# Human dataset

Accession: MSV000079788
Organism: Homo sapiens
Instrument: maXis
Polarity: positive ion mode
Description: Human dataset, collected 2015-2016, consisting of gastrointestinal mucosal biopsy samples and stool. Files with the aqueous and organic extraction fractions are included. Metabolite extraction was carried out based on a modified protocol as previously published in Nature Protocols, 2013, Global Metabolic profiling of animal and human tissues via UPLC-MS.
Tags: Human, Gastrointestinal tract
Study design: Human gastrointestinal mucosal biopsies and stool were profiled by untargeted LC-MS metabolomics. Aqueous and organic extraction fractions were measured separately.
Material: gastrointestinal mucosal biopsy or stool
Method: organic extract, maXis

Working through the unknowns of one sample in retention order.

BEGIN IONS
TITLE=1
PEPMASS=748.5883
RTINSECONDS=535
96.0899 27
105.0710 21
115.1369 22
126.0534 24
133.0991 32
135.1365 24
145.0978 23
149.1279 30
161.0795 21
184.0731 999 C5H15NO4P+
185.0157 22
185.0765 75
186.0737 48
218.1738 23
219.1720 34
239.2359 24
267.2656 21
294.3431 21
307.2970 37
311.2564 23
314.9109 23
329.3273 22
330.2838 41
339.2914 47
361.1392 22
361.2729 104 C23H37O3+
425.1133 28
455.2757 27
568.5820 22
577.5241 47
578.5462 23
604.5385 93 C35H75NO4P+
605.5491 122 C39H73O4+
606.5623 40
628.5902 29
748.5878 51 C41H83NO8P+ (precursor)
END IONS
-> Likely the lipid PC 33:0 (C41H82NO8P, [M+H]+).

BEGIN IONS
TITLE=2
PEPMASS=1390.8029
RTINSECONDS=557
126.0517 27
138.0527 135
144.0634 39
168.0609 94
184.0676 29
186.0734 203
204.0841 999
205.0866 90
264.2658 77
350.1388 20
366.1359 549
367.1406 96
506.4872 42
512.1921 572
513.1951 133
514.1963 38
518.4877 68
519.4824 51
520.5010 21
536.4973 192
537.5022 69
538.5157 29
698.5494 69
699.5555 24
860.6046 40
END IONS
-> Best ion formula, uncertain: C66H121N2O28+. The selected precursor is its M+1 isotope peak.

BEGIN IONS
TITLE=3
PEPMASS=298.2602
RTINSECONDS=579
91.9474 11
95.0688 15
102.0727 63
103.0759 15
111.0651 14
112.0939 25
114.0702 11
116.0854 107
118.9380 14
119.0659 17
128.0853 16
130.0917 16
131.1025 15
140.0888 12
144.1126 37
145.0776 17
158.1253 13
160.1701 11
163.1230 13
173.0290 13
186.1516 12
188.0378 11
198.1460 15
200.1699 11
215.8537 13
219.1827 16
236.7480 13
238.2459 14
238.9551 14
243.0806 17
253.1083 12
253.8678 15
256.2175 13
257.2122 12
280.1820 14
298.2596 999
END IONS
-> By mass alone: 111.0651 C4H7N4+.

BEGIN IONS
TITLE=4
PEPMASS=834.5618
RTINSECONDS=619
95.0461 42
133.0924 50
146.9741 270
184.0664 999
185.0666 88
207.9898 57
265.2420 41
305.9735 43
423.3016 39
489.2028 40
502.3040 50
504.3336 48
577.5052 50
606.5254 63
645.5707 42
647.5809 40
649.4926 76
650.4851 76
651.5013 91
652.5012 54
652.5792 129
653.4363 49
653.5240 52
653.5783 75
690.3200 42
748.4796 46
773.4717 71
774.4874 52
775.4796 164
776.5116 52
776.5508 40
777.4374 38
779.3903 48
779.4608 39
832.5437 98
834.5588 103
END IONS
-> Best ion formula, uncertain: C45H82NNaO9P+.

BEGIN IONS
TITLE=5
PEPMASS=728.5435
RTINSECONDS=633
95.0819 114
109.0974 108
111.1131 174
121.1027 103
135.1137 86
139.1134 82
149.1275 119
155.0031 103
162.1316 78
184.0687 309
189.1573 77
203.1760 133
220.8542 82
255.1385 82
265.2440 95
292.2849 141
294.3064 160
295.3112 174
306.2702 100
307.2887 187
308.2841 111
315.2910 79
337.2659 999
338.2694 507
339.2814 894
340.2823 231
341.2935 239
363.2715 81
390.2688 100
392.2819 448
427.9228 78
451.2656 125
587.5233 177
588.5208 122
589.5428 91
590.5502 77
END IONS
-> Precursor loses C2H8NO4P to 587.5233. By mass alone: 149.1275 C6H17N2O2+.

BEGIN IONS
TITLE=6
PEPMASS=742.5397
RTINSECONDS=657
97.0970 22
123.1140 29
124.9985 47 C2H6O4P+
137.1228 26
146.9754 45
151.1096 20
184.0653 999
185.0695 49
263.2277 22
265.2393 24
306.2689 21
308.2787 28
310.2932 22
339.2720 20
419.2437 26
537.5040 65 C38H65O+
559.4772 20
579.5048 21
603.5111 162 C35H72O5P+
604.5120 59
604.9252 21
605.5258 229 C35H74O5P+
606.5381 22
681.4515 33
682.4639 21
683.4673 74 C38H68O8P+ (C3H9N lost)
684.4675 31
742.5433 68 C41H77NO8P+ (precursor)
END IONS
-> Best ion formula, uncertain: C41H77NO8P+. Class: Glycerophospholipids. This scan alone may not settle the call.

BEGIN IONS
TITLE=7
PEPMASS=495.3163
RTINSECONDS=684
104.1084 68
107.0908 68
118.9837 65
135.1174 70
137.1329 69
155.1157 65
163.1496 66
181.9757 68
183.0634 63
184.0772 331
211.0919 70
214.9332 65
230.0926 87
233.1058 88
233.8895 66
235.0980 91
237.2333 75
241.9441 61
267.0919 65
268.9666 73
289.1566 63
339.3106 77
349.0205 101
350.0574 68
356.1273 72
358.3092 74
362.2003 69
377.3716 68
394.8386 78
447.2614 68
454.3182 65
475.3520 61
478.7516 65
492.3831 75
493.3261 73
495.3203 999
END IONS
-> By mass alone: 137.1329 C10H17+, 135.1174 C10H15+.

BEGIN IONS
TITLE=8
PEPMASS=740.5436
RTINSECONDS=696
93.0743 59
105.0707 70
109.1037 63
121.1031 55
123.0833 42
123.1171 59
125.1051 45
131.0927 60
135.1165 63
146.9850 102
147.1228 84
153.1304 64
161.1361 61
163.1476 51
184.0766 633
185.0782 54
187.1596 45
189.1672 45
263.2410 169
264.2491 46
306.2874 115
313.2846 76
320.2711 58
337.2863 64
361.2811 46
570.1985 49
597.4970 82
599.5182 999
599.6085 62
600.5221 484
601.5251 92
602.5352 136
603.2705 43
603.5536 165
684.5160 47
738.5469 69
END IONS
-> By mass alone: 163.1476 C12H19+, 147.1228 C5H15N4O+, 135.1165 C10H15+, 123.1171 C9H15+, 105.0707 C8H9+.

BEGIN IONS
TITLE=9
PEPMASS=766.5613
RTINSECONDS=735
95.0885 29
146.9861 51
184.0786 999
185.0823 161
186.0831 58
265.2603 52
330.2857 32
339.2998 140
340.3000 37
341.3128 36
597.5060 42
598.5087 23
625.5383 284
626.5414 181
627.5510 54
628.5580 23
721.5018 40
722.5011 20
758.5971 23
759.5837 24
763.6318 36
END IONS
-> Best ion formula, uncertain: C40H81NO10P+. Some main peaks are unassigned, so the spectrum may be mixed.

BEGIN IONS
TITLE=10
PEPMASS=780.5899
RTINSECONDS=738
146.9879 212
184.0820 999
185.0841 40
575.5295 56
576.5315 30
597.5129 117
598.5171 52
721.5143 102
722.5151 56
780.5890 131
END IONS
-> Best ion formula, uncertain: C45H83NO7P+. This scan alone may not settle the call.

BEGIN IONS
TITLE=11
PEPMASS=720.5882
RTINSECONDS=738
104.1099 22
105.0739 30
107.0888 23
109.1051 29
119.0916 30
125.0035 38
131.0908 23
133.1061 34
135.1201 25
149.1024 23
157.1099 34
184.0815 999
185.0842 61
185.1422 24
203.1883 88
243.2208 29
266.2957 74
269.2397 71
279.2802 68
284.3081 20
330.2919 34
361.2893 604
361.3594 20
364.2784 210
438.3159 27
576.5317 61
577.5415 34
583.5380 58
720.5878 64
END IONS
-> Ion formula C40H83NO7P+; adduct and structure open. This scan alone may not settle the call.
